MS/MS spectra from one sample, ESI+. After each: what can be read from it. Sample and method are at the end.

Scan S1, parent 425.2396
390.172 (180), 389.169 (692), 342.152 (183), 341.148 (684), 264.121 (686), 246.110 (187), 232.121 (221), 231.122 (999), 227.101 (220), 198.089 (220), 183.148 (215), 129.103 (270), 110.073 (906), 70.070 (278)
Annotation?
Not annotated. Retention time: 198 s.

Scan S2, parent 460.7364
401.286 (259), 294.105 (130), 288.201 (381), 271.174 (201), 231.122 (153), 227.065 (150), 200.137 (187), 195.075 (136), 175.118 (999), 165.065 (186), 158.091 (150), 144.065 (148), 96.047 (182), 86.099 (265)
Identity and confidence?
Not annotated. Retention time: 199 s.

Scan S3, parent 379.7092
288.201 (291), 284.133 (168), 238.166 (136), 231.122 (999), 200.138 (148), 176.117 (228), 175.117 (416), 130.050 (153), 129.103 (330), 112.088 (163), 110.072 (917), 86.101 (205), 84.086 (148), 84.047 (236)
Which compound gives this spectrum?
Unknown. Retention time: 201 s.

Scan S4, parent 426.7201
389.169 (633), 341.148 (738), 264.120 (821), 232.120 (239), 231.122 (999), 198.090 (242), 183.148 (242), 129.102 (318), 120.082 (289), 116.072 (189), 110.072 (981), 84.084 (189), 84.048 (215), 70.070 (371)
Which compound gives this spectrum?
Fragments with one fitting formula: 116.072 C5H10NO2+. Retention time: 201 s.

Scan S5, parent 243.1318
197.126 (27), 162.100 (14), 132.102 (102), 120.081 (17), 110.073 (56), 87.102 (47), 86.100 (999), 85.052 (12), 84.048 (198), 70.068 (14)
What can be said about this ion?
Best ion formula, uncertain: C11H19N2O4+. May be an in-source fragment. Some main peaks are unassigned, so the spectrum may be mixed. Retention time: 202 s.

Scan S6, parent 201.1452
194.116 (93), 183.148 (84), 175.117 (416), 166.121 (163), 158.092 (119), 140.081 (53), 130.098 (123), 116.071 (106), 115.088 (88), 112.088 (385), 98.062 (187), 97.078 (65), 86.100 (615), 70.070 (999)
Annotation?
Fragments with one fitting formula: 97.078 C5H9N2+. Retention time: 205 s.

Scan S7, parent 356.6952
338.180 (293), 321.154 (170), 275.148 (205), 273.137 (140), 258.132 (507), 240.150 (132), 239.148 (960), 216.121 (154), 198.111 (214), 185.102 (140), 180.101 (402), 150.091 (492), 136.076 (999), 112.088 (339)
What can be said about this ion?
Unassigned. Retention time: 206 s.

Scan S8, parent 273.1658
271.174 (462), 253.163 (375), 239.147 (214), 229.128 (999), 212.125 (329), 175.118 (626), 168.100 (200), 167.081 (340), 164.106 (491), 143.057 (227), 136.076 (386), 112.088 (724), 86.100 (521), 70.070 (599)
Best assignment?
Losses from the precursor: HF to 253.163. Retention time: 208 s.

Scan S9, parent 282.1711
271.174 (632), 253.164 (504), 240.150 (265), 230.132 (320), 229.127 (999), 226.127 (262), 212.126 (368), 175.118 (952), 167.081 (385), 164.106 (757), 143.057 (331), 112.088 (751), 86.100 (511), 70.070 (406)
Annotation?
Unknown. Retention time: 209 s.

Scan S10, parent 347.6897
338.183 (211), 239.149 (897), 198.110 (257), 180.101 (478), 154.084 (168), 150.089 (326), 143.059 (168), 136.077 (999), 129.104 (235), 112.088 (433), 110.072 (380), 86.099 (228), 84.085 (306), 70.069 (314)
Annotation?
Fragments with one fitting formula: 129.104 C6H13N2O+. Retention time: 209 s.

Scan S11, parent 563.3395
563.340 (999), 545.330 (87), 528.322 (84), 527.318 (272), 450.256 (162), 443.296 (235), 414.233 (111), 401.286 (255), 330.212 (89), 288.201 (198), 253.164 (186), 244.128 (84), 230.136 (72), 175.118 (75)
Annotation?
Best ion formula, uncertain: C24H47N6O9+. Retention time: 211 s.
Assigned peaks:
175.118 C6H15N4O2+
288.201 C12H26N5O3+
330.212 C14H28N5O4+
401.286 C18H37N6O4+
414.233 C18H32N5O6+
527.318 C24H43N6O7+ (loss of 2 H2O)
545.330 C24H45N6O8+ (loss of H2O)
563.340 C24H47N6O9+ (precursor)

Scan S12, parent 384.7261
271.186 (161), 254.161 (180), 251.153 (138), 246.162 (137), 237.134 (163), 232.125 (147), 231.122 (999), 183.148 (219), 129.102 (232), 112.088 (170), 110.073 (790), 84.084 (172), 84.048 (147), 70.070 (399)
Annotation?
No annotation. Retention time: 212 s.

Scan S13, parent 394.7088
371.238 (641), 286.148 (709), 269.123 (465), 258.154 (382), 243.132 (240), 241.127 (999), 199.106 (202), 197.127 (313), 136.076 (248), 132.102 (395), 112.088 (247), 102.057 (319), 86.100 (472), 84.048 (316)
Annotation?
Fragments with one fitting formula: 102.057 C4H8NO2+. Retention time: 213 s.

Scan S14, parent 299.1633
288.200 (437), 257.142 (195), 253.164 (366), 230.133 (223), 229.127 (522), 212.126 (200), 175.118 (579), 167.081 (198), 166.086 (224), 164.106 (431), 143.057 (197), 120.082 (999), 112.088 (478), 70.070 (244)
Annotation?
Not annotated. Retention time: 214 s.

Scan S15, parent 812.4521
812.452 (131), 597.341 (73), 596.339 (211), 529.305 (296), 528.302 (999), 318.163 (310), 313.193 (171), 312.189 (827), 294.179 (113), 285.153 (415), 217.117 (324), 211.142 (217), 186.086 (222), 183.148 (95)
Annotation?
C36H62N9O12+; most likely C36H61N9O12 as [M+H]+. No structure assigned. Retention time: 217 s.

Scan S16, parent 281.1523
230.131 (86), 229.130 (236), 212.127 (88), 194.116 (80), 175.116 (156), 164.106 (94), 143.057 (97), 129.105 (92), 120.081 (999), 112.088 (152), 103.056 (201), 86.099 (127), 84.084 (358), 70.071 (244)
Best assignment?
Fragments with one fitting formula: 120.081 C8H10N+. Retention time: 217 s.

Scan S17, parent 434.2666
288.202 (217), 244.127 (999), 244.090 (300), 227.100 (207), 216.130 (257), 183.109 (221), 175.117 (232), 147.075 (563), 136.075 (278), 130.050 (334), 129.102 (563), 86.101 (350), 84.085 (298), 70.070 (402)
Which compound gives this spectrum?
Fragments with one fitting formula: 147.075 C5H11N2O3+. Retention time: 219 s.

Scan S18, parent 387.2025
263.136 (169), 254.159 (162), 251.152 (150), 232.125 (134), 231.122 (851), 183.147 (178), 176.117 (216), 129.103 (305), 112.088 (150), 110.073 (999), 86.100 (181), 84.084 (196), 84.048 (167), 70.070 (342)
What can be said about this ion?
Unknown. Retention time: 220 s.

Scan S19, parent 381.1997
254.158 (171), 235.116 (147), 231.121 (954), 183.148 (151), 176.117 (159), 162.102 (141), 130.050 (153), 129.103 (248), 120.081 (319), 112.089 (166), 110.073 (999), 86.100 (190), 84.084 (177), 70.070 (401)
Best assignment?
No annotation. Retention time: 220 s.

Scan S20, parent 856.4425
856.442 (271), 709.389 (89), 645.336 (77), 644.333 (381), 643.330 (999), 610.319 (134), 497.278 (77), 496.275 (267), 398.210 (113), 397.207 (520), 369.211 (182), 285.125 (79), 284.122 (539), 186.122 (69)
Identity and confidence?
C37H62N9O14+; most likely C37H61N9O14 as [M+H]+. No structure assigned. Retention time: 221 s.
Structure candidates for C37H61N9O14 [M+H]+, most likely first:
7% CCC(C)C(NC(=O)C(CCC(=O)O)NC(=O)CNC(=O)C1CCCN1C(=O)C(NC(=O)C(N)CC(N)=O)C(C)C)C(=O)NC(C(=O)NC(CCC(=O)O)C(=O)O)C(C)C (in silico)
4% CC(C)CC(NC(=O)C(CCC(=O)O)NC(=O)CNC(=O)C1CCCN1C(=O)C(NC(=O)C(N)CC(N)=O)C(C)C)C(=O)NC(C(=O)NC(CCC(=O)O)C(=O)O)C(C)C (in silico)
89% other

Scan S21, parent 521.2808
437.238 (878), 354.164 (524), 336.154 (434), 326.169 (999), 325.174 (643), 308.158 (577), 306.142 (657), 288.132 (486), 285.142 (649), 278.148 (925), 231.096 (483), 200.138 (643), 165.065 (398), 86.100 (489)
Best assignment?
Best ion formula, uncertain: C22H41N4O10+. This ion alone may not settle the call. Retention time: 221 s.
Assigned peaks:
165.065 C8H9N2O2+
200.138 C9H18N3O2+
278.148 C14H20N3O3+
326.169 C15H24N3O5+

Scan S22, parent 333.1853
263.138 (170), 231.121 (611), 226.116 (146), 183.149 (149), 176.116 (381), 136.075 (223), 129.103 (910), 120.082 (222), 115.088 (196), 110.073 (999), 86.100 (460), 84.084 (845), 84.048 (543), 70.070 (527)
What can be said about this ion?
Fragments with one fitting formula: 115.088 C5H11N2O+. Retention time: 222 s.

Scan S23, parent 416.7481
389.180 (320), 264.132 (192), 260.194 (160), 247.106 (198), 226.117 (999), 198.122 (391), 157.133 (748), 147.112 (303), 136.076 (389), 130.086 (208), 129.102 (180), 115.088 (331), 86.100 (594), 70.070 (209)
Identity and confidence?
Fragments with one fitting formula: 115.088 C5H11N2O+. Retention time: 223 s.

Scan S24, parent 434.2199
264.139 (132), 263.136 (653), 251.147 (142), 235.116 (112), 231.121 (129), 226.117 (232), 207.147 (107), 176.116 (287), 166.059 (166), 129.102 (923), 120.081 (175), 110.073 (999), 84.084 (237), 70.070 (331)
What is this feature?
Best ion formula, uncertain: C20H33N3NaO6+. This ion alone may not settle the call. Retention time: 224 s.
Assigned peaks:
120.081 C8H10N+
129.102 C6H13N2O+
166.059 C5H9N3NaO2+
176.116 C8H15N3Na+
207.147 C10H20N2NaO+
235.116 C10H19O6+
251.147 C11H23O6+
263.136 C12H20N2NaO3+

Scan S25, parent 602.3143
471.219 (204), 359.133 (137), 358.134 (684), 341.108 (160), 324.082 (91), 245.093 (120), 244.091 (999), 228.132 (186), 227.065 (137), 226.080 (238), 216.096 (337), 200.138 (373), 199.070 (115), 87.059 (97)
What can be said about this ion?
Tentatively CC(C)CC(NC(=O)C(CC(C)C)NC(=O)C(CC(N)=O)NC(=O)C(CCC(=O)O)NC(=O)C(N)CC(N)=O)C(=O)O or a related isomer (C25H43N7O10, [M+H]+). Retention time: 226 s.
Structure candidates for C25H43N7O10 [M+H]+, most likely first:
18% CC(C)CC(NC(=O)C(CC(C)C)NC(=O)C(CC(N)=O)NC(=O)C(CCC(=O)O)NC(=O)C(N)CC(N)=O)C(=O)O
3% CCC(C)C(NC(=O)C(CC(N)=O)NC(=O)C(CCC(=O)O)NC(=O)C(N)CC(N)=O)C(=O)NC(CC(C)C)C(=O)O (in silico)
79% other

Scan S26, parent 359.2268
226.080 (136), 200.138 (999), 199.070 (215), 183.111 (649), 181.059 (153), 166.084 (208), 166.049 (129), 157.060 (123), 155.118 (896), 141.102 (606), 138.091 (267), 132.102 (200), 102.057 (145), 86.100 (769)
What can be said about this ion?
C16H31N4O5+; most likely C16H30N4O5 as [M+H]+. No structure assigned. Class: Polypeptides. Retention time: 226 s.
Assigned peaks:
102.057 C4H8NO2+
132.102 C6H14NO2+
138.091 C8H12NO+
141.102 C7H13N2O+
155.118 C8H15N2O+
157.060 C6H9N2O3+
199.070 C8H11N2O4+
200.138 C9H18N3O2+
Structure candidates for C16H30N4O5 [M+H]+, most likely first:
30% Asn-Leu-Leu, CC(C)CC(NC(=O)C(CC(C)C)NC(=O)C(N)CC(N)=O)C(=O)O
70% other

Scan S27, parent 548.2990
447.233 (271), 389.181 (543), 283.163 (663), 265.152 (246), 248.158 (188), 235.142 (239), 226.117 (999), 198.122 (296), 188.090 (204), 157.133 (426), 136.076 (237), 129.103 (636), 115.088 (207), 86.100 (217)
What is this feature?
Fragments with one fitting formula: 115.088 C5H11N2O+. Retention time: 228 s.

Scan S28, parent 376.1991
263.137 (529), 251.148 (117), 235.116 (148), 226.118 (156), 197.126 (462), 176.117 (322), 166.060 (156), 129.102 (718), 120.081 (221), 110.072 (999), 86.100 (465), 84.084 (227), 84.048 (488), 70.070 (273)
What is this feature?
No confident match or formula. Retention time: 229 s.

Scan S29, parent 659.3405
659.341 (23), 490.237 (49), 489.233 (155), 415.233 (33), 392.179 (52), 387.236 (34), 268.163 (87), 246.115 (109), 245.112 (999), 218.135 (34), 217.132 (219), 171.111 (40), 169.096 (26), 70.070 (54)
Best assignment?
Likely CC(NC(=O)C(N)C(C)C)C(=O)N1CCCC1C(=O)NC(Cc1ccccc1)C(=O)N1CCCC1C(=O)NC(CCC(=O)O)C(=O)O or a close isomer (C32H46N6O9, [M+H]+). Class: Carboxylic acids and derivatives. Retention time: 232 s.
Structure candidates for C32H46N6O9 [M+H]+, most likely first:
80% CC(NC(=O)C(N)C(C)C)C(=O)N1CCCC1C(=O)NC(Cc1ccccc1)C(=O)N1CCCC1C(=O)NC(CCC(=O)O)C(=O)O
20% other

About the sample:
Source given for the study: food metagenome
Acquired on: maXis
Extract: ethanol
Method: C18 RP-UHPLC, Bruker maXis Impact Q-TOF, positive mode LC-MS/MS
Material: food and beverage
Project: Global Foodomics dataset 3500
